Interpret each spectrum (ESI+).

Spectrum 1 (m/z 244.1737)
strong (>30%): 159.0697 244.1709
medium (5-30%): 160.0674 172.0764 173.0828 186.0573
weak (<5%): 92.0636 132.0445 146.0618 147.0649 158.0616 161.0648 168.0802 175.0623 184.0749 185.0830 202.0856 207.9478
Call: Likely formula C16H21NO ([M+H]+, ion C16H22NO+). (p = 0.89). Retention 4.0 min.
Assigned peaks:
244.1709: precursor
172.0764: C11H10NO+ (loss of C5H12)
158.0616: C10H8NO+ (loss of C6H14)
146.0618: C9H8NO+ (loss of C7H14)
132.0445: C8H6NO+

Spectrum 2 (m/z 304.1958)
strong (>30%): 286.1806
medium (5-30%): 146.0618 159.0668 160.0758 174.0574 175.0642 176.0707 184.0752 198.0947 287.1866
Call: Ion formula probably C18H26NO3+. (p = 0.61). Retention 4.0 min.
Assigned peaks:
286.1806: C18H24NO2+ (loss of H2O)
176.0707: C10H10NO2+
160.0758: C10H10NO+
146.0618: C9H8NO+

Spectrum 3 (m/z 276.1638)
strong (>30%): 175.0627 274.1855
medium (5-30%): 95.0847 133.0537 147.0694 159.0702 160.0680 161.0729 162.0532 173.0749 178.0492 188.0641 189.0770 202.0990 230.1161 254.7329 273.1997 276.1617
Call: Reads as calcium adduct ion (CaC15H26NO+). A better scan would help confirm this. (p = 0.68). Retention 4.0 min.

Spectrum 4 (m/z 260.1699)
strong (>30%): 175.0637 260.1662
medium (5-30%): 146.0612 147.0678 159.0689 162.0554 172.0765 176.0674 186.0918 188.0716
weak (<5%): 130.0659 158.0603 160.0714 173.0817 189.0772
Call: Reads as calcium adduct ion (CaC15H26N+). (p = 0.82). Retention 4.0 min.

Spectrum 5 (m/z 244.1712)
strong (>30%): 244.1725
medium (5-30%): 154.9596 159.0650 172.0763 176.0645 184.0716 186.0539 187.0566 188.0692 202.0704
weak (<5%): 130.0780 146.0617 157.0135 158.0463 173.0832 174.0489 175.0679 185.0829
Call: [M+H]+ of C16H21NO, probably HHQ, CCCCCCCc1cc(=O)c2ccccc2[nH]1. Retention 4.1 min.

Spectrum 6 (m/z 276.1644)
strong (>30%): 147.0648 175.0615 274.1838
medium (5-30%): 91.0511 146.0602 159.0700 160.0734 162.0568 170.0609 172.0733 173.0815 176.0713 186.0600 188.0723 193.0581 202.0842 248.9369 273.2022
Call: Likely formula C16H21NO3 ([M+H]+, ion C16H22NO3+). Class: Quinolines and derivatives. (p = 0.90). Retention 4.1 min.
Chance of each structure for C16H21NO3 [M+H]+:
2-heptyl-1,3-dihydroxyquinolin-4-one, CCCCCCCc1c(O)c(=O)c2ccccc2n1O (10%)
3-hydroxy-2-(7-hydroxyheptyl)-1H-quinolin-4-one, OCCCCCCCc1nc2ccccc2c(O)c1O (in silico) (9%)
O=c1cc(CCCCCCCO)[nH]c2c(O)cccc12 (in silico) (3%)
something else (78%)
Assigned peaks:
202.0842: C12H12NO2+ (loss of C4H10O)
188.0723: C11H10NO2+ (loss of C5H12O)
176.0713: C10H10NO2+
162.0568: C9H8NO2+
146.0602: C9H8NO+

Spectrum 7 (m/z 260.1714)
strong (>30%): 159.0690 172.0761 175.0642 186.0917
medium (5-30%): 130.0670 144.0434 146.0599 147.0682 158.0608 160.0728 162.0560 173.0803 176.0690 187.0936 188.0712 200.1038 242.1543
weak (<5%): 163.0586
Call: Reads as calcium adduct ion (CaC15H26N+). (p = 0.70). Retention 4.1 min.

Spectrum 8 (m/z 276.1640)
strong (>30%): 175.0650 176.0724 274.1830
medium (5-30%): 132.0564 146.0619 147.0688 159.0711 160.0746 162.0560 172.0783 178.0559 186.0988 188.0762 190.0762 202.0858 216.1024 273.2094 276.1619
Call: Reads as calcium adduct ion (CaC15H26NO+). A better scan would help confirm this. (p = 0.73). Retention 4.1 min.

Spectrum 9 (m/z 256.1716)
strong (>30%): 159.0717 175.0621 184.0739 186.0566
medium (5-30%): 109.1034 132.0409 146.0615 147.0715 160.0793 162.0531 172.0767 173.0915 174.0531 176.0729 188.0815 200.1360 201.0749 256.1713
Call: Reads as calcium adduct ion (CaC13H28O2+). May be an in-source fragment. (p = 0.89). Retention 4.1 min.

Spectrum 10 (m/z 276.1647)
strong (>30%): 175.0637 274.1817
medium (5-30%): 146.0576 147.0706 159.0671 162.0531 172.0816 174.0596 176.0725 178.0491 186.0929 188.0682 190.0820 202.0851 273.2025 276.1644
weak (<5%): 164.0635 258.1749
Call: Reads as calcium adduct ion (CaC15H26NO+). A better scan would help confirm this. (p = 0.69). Retention 4.2 min.

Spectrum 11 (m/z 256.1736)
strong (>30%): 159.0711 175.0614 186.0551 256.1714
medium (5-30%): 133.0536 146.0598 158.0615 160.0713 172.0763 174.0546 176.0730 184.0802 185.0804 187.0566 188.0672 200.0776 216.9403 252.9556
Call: Reads as calcium adduct ion (CaC13H28O2+). (p = 0.89). Retention 4.2 min.

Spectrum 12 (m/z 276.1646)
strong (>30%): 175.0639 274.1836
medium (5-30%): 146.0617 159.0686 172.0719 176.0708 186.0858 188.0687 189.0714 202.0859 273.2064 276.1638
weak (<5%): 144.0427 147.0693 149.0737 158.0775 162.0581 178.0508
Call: Reads as calcium adduct ion (CaC15H26NO+). A better scan would help confirm this. (p = 0.68). Retention 4.2 min.

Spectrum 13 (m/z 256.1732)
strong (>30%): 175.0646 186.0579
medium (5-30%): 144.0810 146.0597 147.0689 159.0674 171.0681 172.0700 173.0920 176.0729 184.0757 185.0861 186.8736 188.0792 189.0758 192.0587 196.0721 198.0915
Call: Ion formula probably C17H22NO+. A better scan would help confirm this. Some main peaks are unassigned, so the spectrum may be mixed. Retention 4.2 min.

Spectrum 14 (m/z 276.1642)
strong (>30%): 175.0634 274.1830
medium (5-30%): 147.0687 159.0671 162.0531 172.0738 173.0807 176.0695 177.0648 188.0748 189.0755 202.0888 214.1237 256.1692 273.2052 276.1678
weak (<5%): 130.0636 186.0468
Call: Reads as calcium adduct ion (CaC15H26NO+). A better scan would help confirm this. (p = 0.65). Retention 4.2 min.

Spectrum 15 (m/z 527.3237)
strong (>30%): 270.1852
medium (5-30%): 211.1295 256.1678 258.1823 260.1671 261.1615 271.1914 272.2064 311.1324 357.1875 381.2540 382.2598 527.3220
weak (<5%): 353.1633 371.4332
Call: [M+Na]+ of C26H48O9; a weak lead is Rha-C10-C10, CCCCCCCC(CC(=O)O)OC(=O)CC(CCCCCCC)OC1OC(C)C(O)C(O)C1O or something close to it. A better scan would help confirm this. (p = 0.58). Retention 4.3 min.
Chance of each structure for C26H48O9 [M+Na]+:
Rha-C10-C10, CCCCCCCC(CC(=O)O)OC(=O)CC(CCCCCCC)OC1OC(C)C(O)C(O)C1O (28%)
something else (72%)
Assigned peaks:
527.3220: precursor
311.1324: C12H23O9+
211.1295: C10H20NaO3+

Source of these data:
Organism or sample type: Pseudomonas aeruginosa
MS platform: microTOF LC
Preparation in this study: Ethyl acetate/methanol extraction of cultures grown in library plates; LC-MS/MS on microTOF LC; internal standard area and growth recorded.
Extract: ethyl acetate/methanol
Genotype: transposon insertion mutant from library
Strain: PA14
Dataset: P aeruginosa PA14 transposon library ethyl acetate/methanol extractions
